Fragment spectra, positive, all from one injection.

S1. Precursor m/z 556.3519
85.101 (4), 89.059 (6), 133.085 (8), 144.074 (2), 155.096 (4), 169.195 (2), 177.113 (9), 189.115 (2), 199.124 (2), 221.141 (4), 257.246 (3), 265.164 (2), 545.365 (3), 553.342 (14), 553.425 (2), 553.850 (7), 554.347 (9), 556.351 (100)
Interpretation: Fragments with one fitting formula: 85.101 C6H13+. RT = 6.3 min

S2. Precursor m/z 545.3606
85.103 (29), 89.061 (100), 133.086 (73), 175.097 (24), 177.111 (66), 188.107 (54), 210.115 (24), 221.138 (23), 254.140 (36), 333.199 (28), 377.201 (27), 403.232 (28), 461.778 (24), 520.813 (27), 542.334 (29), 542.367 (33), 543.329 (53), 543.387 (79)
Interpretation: Unassigned. RT = 6.3 min

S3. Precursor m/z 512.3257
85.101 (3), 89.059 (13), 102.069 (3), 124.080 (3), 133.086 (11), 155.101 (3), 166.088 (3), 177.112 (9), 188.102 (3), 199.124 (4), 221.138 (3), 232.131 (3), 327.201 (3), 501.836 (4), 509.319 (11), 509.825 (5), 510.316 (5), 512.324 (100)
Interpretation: Fragments with one fitting formula: 89.059 C4H9O2+, 85.101 C6H13+. RT = 6.3 min
